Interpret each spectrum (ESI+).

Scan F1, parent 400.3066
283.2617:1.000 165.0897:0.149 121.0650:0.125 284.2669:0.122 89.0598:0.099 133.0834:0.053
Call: Ion formula probably C22H42NO5+. The call may need more than this one scan. RT 6.8 min.

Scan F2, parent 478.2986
380.3332:1.000 [C27H42N+ (loss of H2O4S)] 215.0701:0.463 [C13H11O3+] 398.3449:0.342 478.2985:0.339 [C27H44NO4S+ (precursor)] 381.3353:0.304 300.1628:0.260 [C15H26NO3S+ (loss of C12H18O)] 399.3430:0.178 187.0725:0.166 306.2084:0.139 [C18H28NO3+ (loss of C9H16OS)] 169.0652:0.127 [C12H9O+] 112.0751:0.107 [C6H10NO+] 287.1584:0.102 268.1324:0.102 216.0721:0.089 238.1231:0.089 [C16H16NO+] 301.1691:0.082 133.1016:0.080 [C10H13+] 113.0233:0.079 [C5H5O3+] 382.3449:0.076 197.0612:0.065 113.0805:0.059 164.1075:0.057 [C10H14NO+] 317.1688:0.057 95.1047:0.056 400.3494:0.051 251.1968:0.050 141.0179:0.049 [C6H5O4+] 173.1320:0.048 [C13H17+] 249.1825:0.045 207.1743:0.045 [C14H23O+] 239.1253:0.045 141.0689:0.044 265.2134:0.044 445.1875:0.044 121.1023:0.043 [C9H13+] 135.0805:0.042 [C9H11O+]
Call: Ion formula probably C27H44NO4S+. (p = 0.54). RT 4.4 min.

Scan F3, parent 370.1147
177.0550:1.000 [C10H9O3+ (loss of C6H11NO6)] 194.0818:0.747 [C10H12NO3+ (loss of C6H8O6)] 145.0282:0.554 [C9H5O2+] 193.0515:0.248 149.0611:0.129 117.0345:0.126 [C8H5O+] 178.0578:0.121 195.0668:0.103 149.1075:0.094 194.0571:0.085 195.1149:0.085 135.0456:0.073 157.0859:0.066 [C8H13O3+] 192.1020:0.055 [C11H14NO2+ (loss of C5H6O7)] 147.0459:0.052 163.0407:0.052 179.0701:0.051 [C10H11O3+ (loss of C6H9NO6)] 150.0928:0.045 137.0605:0.041 [C8H9O2+] 168.1020:0.041 [C9H14NO2+] 141.0195:0.040 110.0666:0.039 176.0702:0.037
Call: Likely formula C16H19NO9 ([M+H]+, ion C16H20NO9+). (p = 0.80). RT 2.0 min.
Candidates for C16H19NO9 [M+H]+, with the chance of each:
- 0.14 COc1cc(C=CC(N)=O)ccc1OC1OC(C(=O)O)C(O)C(O)C1O (in silico)
- 0.86 none of these

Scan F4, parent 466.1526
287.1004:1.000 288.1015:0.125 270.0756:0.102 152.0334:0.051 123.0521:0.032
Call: No formula scored well. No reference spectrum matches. RT 1.5 min.

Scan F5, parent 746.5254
227.2011:1.000 [C14H27O2+] 228.2062:0.144 133.0864:0.105 [C6H13O3+] 197.0806:0.037 212.0967:0.036
Call: [M+NH4]+ of C36H72O14; probably CCCCCCCCCCCC(=O)OCCOCCOCCOCCOCCOCCOCCOCCOCCOCCOCCOCCO or a near isomer. Likely class: Fatty Acyls. (p = 0.70). RT 6.8 min.
Candidates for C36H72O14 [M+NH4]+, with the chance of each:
- 0.70 CCCCCCCCCCCC(=O)OCCOCCOCCOCCOCCOCCOCCOCCOCCOCCOCCOCCO
- 0.30 none of these

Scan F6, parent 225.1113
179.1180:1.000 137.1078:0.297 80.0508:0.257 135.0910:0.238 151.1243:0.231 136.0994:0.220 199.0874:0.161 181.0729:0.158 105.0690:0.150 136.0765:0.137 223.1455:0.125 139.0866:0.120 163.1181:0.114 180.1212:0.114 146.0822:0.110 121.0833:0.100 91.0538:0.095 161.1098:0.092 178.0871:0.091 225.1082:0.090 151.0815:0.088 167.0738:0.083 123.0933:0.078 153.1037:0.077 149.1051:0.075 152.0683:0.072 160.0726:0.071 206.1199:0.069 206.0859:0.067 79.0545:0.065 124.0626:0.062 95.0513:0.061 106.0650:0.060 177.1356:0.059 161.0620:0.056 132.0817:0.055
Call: By mass alone: 146.0822 C6H12NO3+, 132.0817 C9H10N+, 106.0650 C7H8N+, 91.0538 C7H7+, 79.0545 C6H7+. No formula scored well. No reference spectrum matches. RT 2.8 min.

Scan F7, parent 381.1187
205.0863:1.000 [C12H13O3+ (loss of C6H8O6)] 207.0649:0.154 [C11H11O4+ (loss of C7H10O5)] 206.0872:0.141 163.0752:0.061 [C10H11O2+] 95.0498:0.050 [C6H7O+] 113.0232:0.031
Call: Ion formula probably C18H21O9+. (p = 0.83). RT 3.0 min.

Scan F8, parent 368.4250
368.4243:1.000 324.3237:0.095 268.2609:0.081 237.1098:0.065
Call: Ion formula probably C25H54N+. RT 9.0 min.

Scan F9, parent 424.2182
149.1331:1.000 [C11H17+] 195.1393:0.405 [C12H19O2+] 167.1434:0.376 [C11H19O+] 141.0178:0.263 [C6H5O4+] 135.1173:0.248 [C10H15+] 177.1279:0.149 [C12H17O+] 150.1352:0.123 99.0810:0.118 [C6H11O+] 248.1292:0.112 159.1168:0.106 [C12H15+] 213.1507:0.094 139.0727:0.091 151.1114:0.087 [C10H15O+] 246.1180:0.085 233.1526:0.083 249.1075:0.083 93.0710:0.081 [C7H9+] 121.0651:0.077 [C8H9O+] 137.0621:0.075 153.1298:0.072 113.0961:0.066 [C7H13O+] 107.0852:0.064 [C8H11+] 203.1050:0.063 231.1567:0.062 247.0969:0.057 81.0365:0.056 147.1084:0.056 233.0884:0.052 231.0708:0.052 [C6H15O9+ (loss of C12H19NO)] 233.1147:0.051 123.1170:0.051 [C9H15+] 171.1380:0.051 [C10H19O2+] 111.0803:0.048 [C7H11O+] 71.0849:0.048 [C5H11+] 168.1437:0.048 232.1019:0.048
Call: Likely formula C18H30O10 ([M+NH4]+, ion C18H34NO10+). (p = 0.89). RT 3.6 min.

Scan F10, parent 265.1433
151.0753:1.000 [C9H11O2+ (loss of C6H10O2)] 165.0561:0.239 123.0808:0.161 [C8H11O+ (loss of C7H10O3)] 91.0545:0.107 [C7H7+ (loss of C8H14O4)] 152.0793:0.083 95.0842:0.051 166.0588:0.041 104.0519:0.039 119.0872:0.037 173.0968:0.035 149.0957:0.032 161.0881:0.031 165.0897:0.030
Call: Likely formula C15H20O4 ([M+H]+, ion C15H21O4+). This scan alone may not settle the call. (p = 0.73). RT 3.9 min.
Candidates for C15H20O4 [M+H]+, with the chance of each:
- 0.28 Gamma-CEHC, Cc1c(O)cc2c(c1C)OC(C)(CCC(=O)O)CC2
- 0.07 Cc1cc(O)c(C)c2c1OC(C)(CCC(=O)O)CC2
- 0.65 none of these

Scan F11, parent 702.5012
227.2005:1.000 [C14H27O2+] 228.2074:0.181 133.0863:0.150 [C6H13O3+] 644.0120:0.146 177.1126:0.046 [C8H17O4+] 123.0430:0.034 702.5044:0.034 [C34H72NO13+ (precursor)] 271.2264:0.033 89.0627:0.031
Call: [M+NH4]+ of C34H68O13; probably CCCCCCCCCCCC(=O)OCCOCCOCCOCCOCCOCCOCCOCCOCCOCCOCCO or a near isomer. Likely class: Fatty Acyls. (p = 0.74). RT 6.8 min.
Candidates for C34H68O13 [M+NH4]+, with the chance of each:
- 0.74 CCCCCCCCCCCC(=O)OCCOCCOCCOCCOCCOCCOCCOCCOCCOCCOCCO
- 0.26 none of these

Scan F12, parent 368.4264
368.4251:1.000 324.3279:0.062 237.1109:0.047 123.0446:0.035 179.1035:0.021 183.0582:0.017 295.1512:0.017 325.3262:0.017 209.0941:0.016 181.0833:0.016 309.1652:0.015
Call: Ion formula probably C25H54N+. RT 10.3 min.

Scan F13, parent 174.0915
174.0917:1.000 [C11H12NO+ (precursor)] 144.0810:0.416 [C10H10N+ (loss of CH2O)] 107.0722:0.135 100.0771:0.124 130.0648:0.112 [C9H8N+ (loss of C2H4O)] 132.0813:0.086 [C9H10N+ (loss of C2H2O)] 131.0738:0.079 [C9H9N+•] 81.0329:0.075 [C5H5O+ (loss of C6H7N)] 93.0575:0.067 [C6H7N+•] 146.0978:0.067 145.0840:0.062 115.0542:0.051 [C9H7+ (loss of C2H5NO)] 94.0642:0.036 106.0642:0.030 131.0520:0.026 92.0491:0.024 [C6H6N+ (loss of C5H6O)] 116.0545:0.023 148.1111:0.022 91.0535:0.021 [C7H7+ (loss of C4H5NO)] 147.0891:0.021 98.0623:0.021 103.0535:0.020 [C8H7+ (loss of C3H5NO)] 108.0790:0.020 143.0735:0.019 118.0663:0.019 [C8H8N+ (loss of C3H4O)] 120.0850:0.019
Call: Ion formula C11H12NO+; adduct and structure open. This scan alone may not settle the call. (p = 0.96). RT 0.7 min.

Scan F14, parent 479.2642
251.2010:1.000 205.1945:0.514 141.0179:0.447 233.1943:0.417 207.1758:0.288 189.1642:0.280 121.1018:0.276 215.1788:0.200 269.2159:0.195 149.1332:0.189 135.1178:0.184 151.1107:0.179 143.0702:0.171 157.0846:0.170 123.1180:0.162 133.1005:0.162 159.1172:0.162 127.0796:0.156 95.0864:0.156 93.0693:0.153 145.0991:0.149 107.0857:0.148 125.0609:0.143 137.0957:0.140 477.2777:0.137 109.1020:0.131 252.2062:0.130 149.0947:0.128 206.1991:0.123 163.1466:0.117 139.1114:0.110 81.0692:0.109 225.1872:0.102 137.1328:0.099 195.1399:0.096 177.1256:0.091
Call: By mass alone: 159.1172 C12H15+, 149.1332 C11H17+, 137.1328 C10H17+, 135.1178 C10H15+, 121.1018 C9H13+, 109.1020 C8H13+, 107.0857 C8H11+, 95.0864 C7H11+, 93.0693 C7H9+. No formula scored well. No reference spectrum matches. RT 4.6 min.

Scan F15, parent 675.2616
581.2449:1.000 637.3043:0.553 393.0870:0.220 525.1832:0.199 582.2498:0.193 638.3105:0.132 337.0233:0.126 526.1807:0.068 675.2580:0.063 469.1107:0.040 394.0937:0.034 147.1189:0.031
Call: Ion formula probably C33H50KO8P2+. RT 8.1 min.

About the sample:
Organism or sample type: Homo sapiens
MS platform: maXis
Treatment: storage in fridge for 24 hours
Material: urine
Project: Urine Storage Study 5.16.22
MassIVE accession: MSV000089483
